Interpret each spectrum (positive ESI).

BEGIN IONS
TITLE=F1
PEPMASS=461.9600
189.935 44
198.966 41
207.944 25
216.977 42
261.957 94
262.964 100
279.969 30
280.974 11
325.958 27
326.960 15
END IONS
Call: Likely inorganic or metal-containing ion. Confidence 0.80. It comes off at 2.5 min.

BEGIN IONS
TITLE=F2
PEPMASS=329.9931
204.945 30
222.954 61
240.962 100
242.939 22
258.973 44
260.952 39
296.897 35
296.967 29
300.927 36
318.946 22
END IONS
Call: Likely inorganic or metal-containing ion. This scan alone may not settle the call. Confidence 0.62. It comes off at 7.8 min.

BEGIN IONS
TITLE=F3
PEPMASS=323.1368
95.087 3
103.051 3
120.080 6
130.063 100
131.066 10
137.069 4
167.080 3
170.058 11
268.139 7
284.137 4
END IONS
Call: C19H19N2O3+; most likely C19H18N2O3 as [M+H]+. No structure assigned. Confidence 0.70. It comes off at 9.4 min.
Ranked candidates for C19H18N2O3 [M+H]+: Indole-3-acetyl-L-phenylalanine, O=C(Cc1c[nH]c2ccccc12)NC(Cc1ccccc1)C(=O)O, p=23%; something else, p=77%
Peak assignments: 120.080 = C8H10N+

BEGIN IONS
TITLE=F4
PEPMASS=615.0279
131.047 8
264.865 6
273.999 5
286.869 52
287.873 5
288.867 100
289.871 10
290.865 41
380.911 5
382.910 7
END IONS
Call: Likely inorganic or metal-containing ion. Confidence 0.80. It comes off at 11.9 min.

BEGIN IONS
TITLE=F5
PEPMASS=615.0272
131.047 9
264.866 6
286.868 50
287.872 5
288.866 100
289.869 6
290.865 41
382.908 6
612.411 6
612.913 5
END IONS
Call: Likely inorganic or metal-containing ion. Confidence 0.80. It comes off at 12.3 min.

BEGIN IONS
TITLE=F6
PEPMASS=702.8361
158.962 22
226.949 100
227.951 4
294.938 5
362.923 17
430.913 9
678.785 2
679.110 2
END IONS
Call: Likely salt cluster ion: C7H9N2O21Na9K+. Confidence 0.57. It comes off at 14.2 min.

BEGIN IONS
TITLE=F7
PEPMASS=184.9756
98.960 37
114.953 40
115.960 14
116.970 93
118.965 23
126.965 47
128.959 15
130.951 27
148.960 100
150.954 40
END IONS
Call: Likely inorganic or metal-containing ion. Confidence 0.80. It comes off at 14.4 min.

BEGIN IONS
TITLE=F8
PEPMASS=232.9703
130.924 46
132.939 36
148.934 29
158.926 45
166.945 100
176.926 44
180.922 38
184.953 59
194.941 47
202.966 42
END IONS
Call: Likely inorganic or metal-containing ion. Confidence 0.80. It comes off at 16.8 min.

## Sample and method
Sample origin: Pseudoalteromonas sp. with Staphylococcus aureus
MS platform: maXis
Strain: CO342X
Extract: ethyl acetate
Medium: M1 agar
Treatment: co-culture with Staphylococcus aureus
Project: Pseudoalteromonas sp. genome mining.
